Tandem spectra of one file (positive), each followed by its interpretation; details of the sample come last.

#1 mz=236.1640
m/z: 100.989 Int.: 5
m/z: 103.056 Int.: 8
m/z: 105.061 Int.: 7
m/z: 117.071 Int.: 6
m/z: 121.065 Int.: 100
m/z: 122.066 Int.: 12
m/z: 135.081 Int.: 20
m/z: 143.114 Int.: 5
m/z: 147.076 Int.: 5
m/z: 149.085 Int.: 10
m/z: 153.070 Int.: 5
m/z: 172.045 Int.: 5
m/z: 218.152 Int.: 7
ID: Candidate ion formulas, none certain: C14H22NO2+ 0.87. If right, neutral C14H21NO2, [M+H]+. Assuming C14H22NO2+: fragment formulas: 218.152 C14H20NO+, 135.081 C9H11O+, 121.065 C8H9O+, 117.071 C9H9+. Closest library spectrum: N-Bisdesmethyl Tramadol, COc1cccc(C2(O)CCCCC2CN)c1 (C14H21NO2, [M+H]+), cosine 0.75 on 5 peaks; too weak to name it. RT 4.7 min.

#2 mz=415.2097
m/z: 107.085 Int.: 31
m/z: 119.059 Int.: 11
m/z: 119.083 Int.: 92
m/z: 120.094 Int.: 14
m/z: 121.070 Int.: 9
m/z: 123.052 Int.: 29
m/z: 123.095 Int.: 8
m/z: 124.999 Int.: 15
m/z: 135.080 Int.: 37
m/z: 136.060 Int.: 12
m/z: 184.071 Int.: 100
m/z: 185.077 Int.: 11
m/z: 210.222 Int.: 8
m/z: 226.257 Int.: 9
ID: No formula scored well. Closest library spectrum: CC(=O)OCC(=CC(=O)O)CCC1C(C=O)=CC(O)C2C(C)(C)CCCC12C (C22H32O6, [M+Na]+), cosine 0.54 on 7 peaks; too weak to name it. RT 5.4 min.

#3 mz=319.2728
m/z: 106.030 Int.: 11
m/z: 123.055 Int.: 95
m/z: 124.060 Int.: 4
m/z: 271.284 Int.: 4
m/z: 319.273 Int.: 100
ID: Candidate ion formulas, none certain: C20H35N2O+ 0.31. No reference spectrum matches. RT 5.3 min.

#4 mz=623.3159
m/z: 176.991 Int.: 17 [C3H7NaO5P+]
m/z: 203.051 Int.: 24 [C6H12NaO6+]
m/z: 265.008 Int.: 51 [C6H11NaO8P+]
m/z: 283.018 Int.: 100 [C6H13NaO9P+]
m/z: 341.304 Int.: 93 [C21H41O3+]
m/z: 342.309 Int.: 20
m/z: 357.054 Int.: 14 [C9H19NaO11P+]
m/z: 443.252 Int.: 61 [C21H41NaO6P+]
m/z: 444.256 Int.: 10
m/z: 461.261 Int.: 33
m/z: 477.990 Int.: 14
m/z: 540.006 Int.: 38
m/z: 558.016 Int.: 13
m/z: 623.316 Int.: 84 [C27H53NaO12P+ (precursor)]
ID: Tentatively the lipid LPI 18:0 (C27H53O12P, [M+Na]+). RT 6.6 min.

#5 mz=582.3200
m/z: 104.105 Int.: 28
m/z: 136.064 Int.: 21
m/z: 146.981 Int.: 16 [C2H5NaO4P+]
m/z: 184.074 Int.: 100
m/z: 185.077 Int.: 6
m/z: 282.064 Int.: 8
m/z: 331.085 Int.: 7
m/z: 399.248 Int.: 33
m/z: 400.256 Int.: 7 [C19H40NNaO4P+]
m/z: 523.153 Int.: 9
m/z: 523.242 Int.: 81 [C25H41NaO8P+]
m/z: 524.249 Int.: 25
m/z: 525.247 Int.: 13
m/z: 568.345 Int.: 6
ID: Ion formula probably C28H50NNaO8P+. Another ion of the same compound would help confirm this. RT 5.1 min.

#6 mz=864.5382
m/z: 146.984 Int.: 14 [C4H4O4P+]
m/z: 184.074 Int.: 100
m/z: 613.406 Int.: 16
m/z: 613.478 Int.: 55
m/z: 614.493 Int.: 28
m/z: 615.494 Int.: 12
m/z: 681.483 Int.: 13
m/z: 737.475 Int.: 54
m/z: 738.484 Int.: 28
m/z: 796.506 Int.: 34
m/z: 796.557 Int.: 55
m/z: 797.552 Int.: 34
m/z: 798.552 Int.: 14
m/z: 805.504 Int.: 11
ID: Ion formula probably C45H80NNaO11P+. Another ion of the same compound would help confirm this. RT 8.1 min.

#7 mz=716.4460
m/z: 146.980 Int.: 19
m/z: 184.073 Int.: 28
m/z: 211.094 Int.: 4
m/z: 227.130 Int.: 7
m/z: 455.339 Int.: 6 [C26H47O6+]
m/z: 511.396 Int.: 8
m/z: 512.394 Int.: 4
m/z: 533.379 Int.: 100
m/z: 534.381 Int.: 30
m/z: 535.381 Int.: 9
m/z: 657.374 Int.: 52 [C32H59NaO10P+]
m/z: 658.379 Int.: 14
m/z: 659.379 Int.: 6
m/z: 716.438 Int.: 17
ID: Tentatively the lipid PC 27:1;O2 (C35H68NO10P, [M+Na]+). Another ion of the same compound would help confirm this. RT 6.9 min.

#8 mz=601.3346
m/z: 98.983 Int.: 5 [H4O4P+]
m/z: 155.010 Int.: 15 [C3H8O5P+]
m/z: 173.021 Int.: 3
m/z: 184.072 Int.: 6
m/z: 261.037 Int.: 4
m/z: 267.270 Int.: 3
m/z: 341.304 Int.: 100 [C21H41O3+]
m/z: 342.305 Int.: 22
m/z: 343.312 Int.: 3
ID: Probably LPI 18:0, C27H53O12P, as [M+H]+. RT 6.6 min.

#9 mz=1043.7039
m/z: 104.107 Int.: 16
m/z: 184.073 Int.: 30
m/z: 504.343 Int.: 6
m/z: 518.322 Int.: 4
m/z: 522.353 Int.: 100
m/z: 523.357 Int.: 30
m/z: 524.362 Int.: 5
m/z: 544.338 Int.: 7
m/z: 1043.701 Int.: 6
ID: Ion formula C52H105N2O14P2+; adduct and structure open. Some main peaks are unassigned, so the spectrum may be mixed. RT 6.1 min.

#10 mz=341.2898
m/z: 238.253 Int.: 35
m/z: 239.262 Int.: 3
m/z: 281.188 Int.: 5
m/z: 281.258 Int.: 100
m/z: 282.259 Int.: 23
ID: Candidate ion formulas, none certain: C18H37N4O2+ 0.11. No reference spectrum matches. RT 5.4 min.

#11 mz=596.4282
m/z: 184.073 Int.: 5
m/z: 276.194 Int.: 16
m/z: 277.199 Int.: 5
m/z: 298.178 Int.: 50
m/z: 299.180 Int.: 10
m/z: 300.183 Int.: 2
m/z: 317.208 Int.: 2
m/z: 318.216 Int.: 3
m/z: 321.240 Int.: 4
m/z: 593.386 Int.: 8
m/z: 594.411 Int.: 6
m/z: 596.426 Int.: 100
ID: Candidate ion formulas, none certain: C37H58NO5+ 0.38. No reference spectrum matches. RT 7.7 min.

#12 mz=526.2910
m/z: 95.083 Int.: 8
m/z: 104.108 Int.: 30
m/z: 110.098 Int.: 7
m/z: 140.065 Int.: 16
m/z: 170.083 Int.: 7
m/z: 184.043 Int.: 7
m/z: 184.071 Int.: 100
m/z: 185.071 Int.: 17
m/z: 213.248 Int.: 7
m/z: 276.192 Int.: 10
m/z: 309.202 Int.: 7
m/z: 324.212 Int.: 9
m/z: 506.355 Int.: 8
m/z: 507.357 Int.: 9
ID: Small ions: 110.098 C7H12N+, 104.108 C5H14NO+. No formula scored well. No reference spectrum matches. RT 5.2 min.

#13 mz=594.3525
m/z: 104.107 Int.: 43 [C5H14NO+]
m/z: 105.110 Int.: 4
m/z: 146.981 Int.: 33 [C2H5NaO4P+]
m/z: 176.992 Int.: 4
m/z: 184.074 Int.: 17
m/z: 199.094 Int.: 3
m/z: 389.303 Int.: 10
m/z: 411.283 Int.: 4
m/z: 455.334 Int.: 12
m/z: 535.278 Int.: 100 [C27H45NaO7P+]
m/z: 536.280 Int.: 24
m/z: 537.291 Int.: 6 [C27H47NaO7P+]
m/z: 594.352 Int.: 10 [C30H54NNaO7P+ (precursor)]
ID: Tentatively the lipid LPC 22:4 (C30H54NO7P, [M+Na]+). RT 6.2 min.

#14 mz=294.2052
m/z: 99.101 Int.: 3
m/z: 105.069 Int.: 9 [C8H9+]
m/z: 109.106 Int.: 3
m/z: 121.063 Int.: 100 [C8H9O+]
m/z: 122.067 Int.: 9
m/z: 131.079 Int.: 3
m/z: 135.051 Int.: 6
m/z: 135.082 Int.: 32 [C9H11O+]
m/z: 145.099 Int.: 4
m/z: 149.068 Int.: 4
m/z: 149.094 Int.: 16
m/z: 191.147 Int.: 24
m/z: 208.161 Int.: 7
m/z: 217.139 Int.: 3
ID: Ion formula probably C17H28NO3+. May be an in-source fragment. RT 5.1 min.

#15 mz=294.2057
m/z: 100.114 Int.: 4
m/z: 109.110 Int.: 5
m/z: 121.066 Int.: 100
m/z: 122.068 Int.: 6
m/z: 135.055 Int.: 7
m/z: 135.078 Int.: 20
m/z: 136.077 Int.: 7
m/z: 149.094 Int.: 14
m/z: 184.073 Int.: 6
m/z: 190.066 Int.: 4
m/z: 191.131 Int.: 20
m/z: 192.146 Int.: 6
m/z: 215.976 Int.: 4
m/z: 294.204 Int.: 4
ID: Candidate ion formulas, none certain: C17H28NO3+ 0.45. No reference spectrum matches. RT 5.0 min.

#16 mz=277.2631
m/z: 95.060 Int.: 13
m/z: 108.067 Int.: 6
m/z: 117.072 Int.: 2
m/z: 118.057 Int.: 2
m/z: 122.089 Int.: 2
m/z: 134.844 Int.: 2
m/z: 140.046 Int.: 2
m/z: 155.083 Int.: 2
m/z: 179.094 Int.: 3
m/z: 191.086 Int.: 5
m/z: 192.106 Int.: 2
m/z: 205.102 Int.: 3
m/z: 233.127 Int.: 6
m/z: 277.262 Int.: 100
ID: Ion formula probably C18H33N2+. This scan alone may not settle the call. RT 8.1 min.

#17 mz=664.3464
m/z: 122.060 Int.: 21 [C7H8NO+]
m/z: 140.072 Int.: 26
m/z: 152.071 Int.: 27 [C8H10NO2+]
m/z: 184.072 Int.: 32
m/z: 188.093 Int.: 100 [C8H14NO4+]
m/z: 203.179 Int.: 14 [C15H23+]
m/z: 206.103 Int.: 31 [C8H16NO5+]
m/z: 220.038 Int.: 21
m/z: 294.072 Int.: 14 [C10H17NO7P+]
m/z: 361.272 Int.: 91 [C23H37O3+]
m/z: 362.283 Int.: 25
m/z: 562.289 Int.: 16
m/z: 580.302 Int.: 35 [C30H47NO8P+]
m/z: 581.302 Int.: 12
ID: C31H55NO12P+; most likely C31H54NO12P as [M+H]+. No structure assigned. RT 5.6 min.
Ranked candidates for C31H54NO12P [M+H]+: CCCCCC=CCC=CCC=CCC=CCCCC(=O)OC(CO)COP(=O)(O)OCCNCC1(O)OCC(O)C(O)C1O (in silico), p=16%; CCCCCC=CCC=CCC=CCC=CCCCC(=O)OCC(O)COP(=O)(O)OCCNCC1(O)OCC(O)C(O)C1O (in silico), p=5%; not listed, p=79%

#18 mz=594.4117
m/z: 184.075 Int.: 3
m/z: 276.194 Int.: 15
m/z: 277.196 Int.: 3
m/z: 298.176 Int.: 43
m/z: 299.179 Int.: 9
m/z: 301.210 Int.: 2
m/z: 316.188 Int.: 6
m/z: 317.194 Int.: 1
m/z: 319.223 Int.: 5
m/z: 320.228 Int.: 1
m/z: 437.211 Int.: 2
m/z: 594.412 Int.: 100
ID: Candidate ion formulas, none certain: C32H56N3O7+ 0.16. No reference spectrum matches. RT 7.5 min.

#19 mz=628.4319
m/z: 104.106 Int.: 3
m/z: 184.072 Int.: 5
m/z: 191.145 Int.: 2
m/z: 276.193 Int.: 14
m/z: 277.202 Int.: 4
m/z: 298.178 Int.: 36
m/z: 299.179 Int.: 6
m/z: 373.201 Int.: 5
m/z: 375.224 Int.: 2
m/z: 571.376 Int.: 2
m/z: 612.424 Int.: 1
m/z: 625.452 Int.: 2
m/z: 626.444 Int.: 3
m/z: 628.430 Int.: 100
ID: Small ions: 104.106 C5H14NO+. Candidate ion formulas, none certain: C36H58N3O6+ 0.17. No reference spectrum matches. RT 8.4 min.

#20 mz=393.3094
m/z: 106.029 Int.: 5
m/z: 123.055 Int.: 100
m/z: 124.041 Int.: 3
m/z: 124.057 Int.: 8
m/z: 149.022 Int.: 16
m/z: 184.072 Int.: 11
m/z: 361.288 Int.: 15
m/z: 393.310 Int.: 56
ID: Candidate ion formulas, none certain: C23H41N2O3+ 0.48. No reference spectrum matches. RT 5.5 min.

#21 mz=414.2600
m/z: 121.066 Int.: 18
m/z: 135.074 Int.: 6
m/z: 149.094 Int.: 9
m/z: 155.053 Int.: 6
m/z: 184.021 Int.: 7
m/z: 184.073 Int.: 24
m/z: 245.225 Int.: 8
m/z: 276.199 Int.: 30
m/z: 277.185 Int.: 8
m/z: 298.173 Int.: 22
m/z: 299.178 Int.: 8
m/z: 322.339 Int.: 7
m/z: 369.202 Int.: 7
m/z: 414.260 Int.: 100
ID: Mass differences fit C2H7N to 369.202. Small ions: 121.066 C8H9O+. No formula scored well. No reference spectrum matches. RT 6.4 min.

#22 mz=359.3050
m/z: 104.103 Int.: 3
m/z: 106.028 Int.: 2
m/z: 123.055 Int.: 68 [C6H7N2O+]
m/z: 124.061 Int.: 3
m/z: 151.079 Int.: 3
m/z: 184.069 Int.: 13
m/z: 294.279 Int.: 4 [C19H36NO+]
m/z: 312.293 Int.: 3
m/z: 359.306 Int.: 100 [C23H39N2O+ (precursor)]
ID: Ion formula probably C23H39N2O+. Another ion of the same compound would help confirm this. RT 5.7 min.

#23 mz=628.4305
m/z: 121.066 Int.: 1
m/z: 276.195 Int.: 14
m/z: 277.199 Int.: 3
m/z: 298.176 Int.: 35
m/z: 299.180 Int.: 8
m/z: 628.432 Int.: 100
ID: Candidate ion formulas, none certain: C32H64NNaO7P+ 0.25. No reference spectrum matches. RT 8.4 min.

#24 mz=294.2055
m/z: 108.089 Int.: 3
m/z: 121.034 Int.: 4
m/z: 121.064 Int.: 100 [C8H9O+]
m/z: 122.069 Int.: 6
m/z: 135.080 Int.: 26 [C9H11O+]
m/z: 136.087 Int.: 6
m/z: 149.064 Int.: 4
m/z: 149.092 Int.: 11
m/z: 177.036 Int.: 3
m/z: 191.141 Int.: 11
m/z: 208.170 Int.: 3
m/z: 294.207 Int.: 3 [C17H28NO3+ (precursor)]
ID: Ion formula probably C17H28NO3+. May be an in-source fragment. RT 5.1 min.

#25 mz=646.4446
m/z: 184.073 Int.: 4
m/z: 276.194 Int.: 22
m/z: 277.194 Int.: 4
m/z: 298.111 Int.: 4
m/z: 298.178 Int.: 64
m/z: 299.174 Int.: 9
m/z: 316.194 Int.: 4
m/z: 353.261 Int.: 3 [C22H38ClO+]
m/z: 369.225 Int.: 3 [C20H33O6+]
m/z: 370.182 Int.: 2
m/z: 371.206 Int.: 3 [C19H31O7+]
m/z: 371.258 Int.: 8
m/z: 644.434 Int.: 25
m/z: 646.443 Int.: 100 [C35H65ClNO7+ (precursor)]
ID: Ion formula probably C35H65ClNO7+. Another ion of the same compound would help confirm this. RT 7.8 min.

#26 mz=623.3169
m/z: 176.993 Int.: 16 [C3H7NaO5P+]
m/z: 203.053 Int.: 18 [C6H12NaO6+]
m/z: 265.009 Int.: 47
m/z: 283.019 Int.: 100
m/z: 341.304 Int.: 98 [C21H41O3+]
m/z: 342.307 Int.: 22
m/z: 357.052 Int.: 14
m/z: 443.252 Int.: 59 [C21H41NaO6P+]
m/z: 444.254 Int.: 13
m/z: 461.263 Int.: 30 [C21H43NaO7P+]
m/z: 477.996 Int.: 14
m/z: 540.005 Int.: 30
m/z: 558.018 Int.: 11
m/z: 623.315 Int.: 86 [C27H53NaO12P+ (precursor)]
ID: Tentatively the lipid LPI 18:0 (C27H53O12P, [M+Na]+). RT 6.6 min.

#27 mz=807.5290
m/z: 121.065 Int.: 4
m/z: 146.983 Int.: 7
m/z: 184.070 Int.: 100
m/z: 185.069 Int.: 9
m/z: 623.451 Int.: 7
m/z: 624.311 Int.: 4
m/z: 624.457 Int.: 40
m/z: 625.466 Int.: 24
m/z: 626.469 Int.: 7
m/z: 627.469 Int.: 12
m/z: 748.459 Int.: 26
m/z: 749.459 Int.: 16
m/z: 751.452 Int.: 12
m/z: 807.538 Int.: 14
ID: Mass differences fit C3H9N to 748.459, C6H12O6 to 627.469. No formula scored well. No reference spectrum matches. RT 7.9 min.

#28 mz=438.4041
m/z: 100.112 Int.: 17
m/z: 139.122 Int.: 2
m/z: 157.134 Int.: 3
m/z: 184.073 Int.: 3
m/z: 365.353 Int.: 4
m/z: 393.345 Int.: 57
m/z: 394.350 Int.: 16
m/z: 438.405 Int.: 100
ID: Mass differences fit C2H7N to 393.345. Small ions: 157.134 C8H17N2O+, 100.112 C6H14N+. Candidate ion formulas, none certain: C26H52N3O2+ 0.10. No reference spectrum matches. RT 5.4 min.

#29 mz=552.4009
m/z: 121.062 Int.: 3
m/z: 168.146 Int.: 2
m/z: 184.073 Int.: 7
m/z: 221.080 Int.: 1 [C12H13O4+]
m/z: 264.264 Int.: 2
m/z: 276.193 Int.: 14
m/z: 277.203 Int.: 3
m/z: 298.177 Int.: 26 [C12H29NO5P+]
m/z: 299.153 Int.: 2
m/z: 299.189 Int.: 5
m/z: 506.497 Int.: 1
m/z: 536.504 Int.: 2
m/z: 550.586 Int.: 1
m/z: 552.402 Int.: 100 [C28H59NO7P+ (precursor)]
ID: Ion formula probably C28H59NO7P+. RT 8.3 min.

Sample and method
Source given for the study: animalia
Mass spectrometer: maXis
Preparation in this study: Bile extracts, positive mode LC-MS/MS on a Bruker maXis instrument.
Material: bile
Method: positive mode LC-MS/MS, maXis
Data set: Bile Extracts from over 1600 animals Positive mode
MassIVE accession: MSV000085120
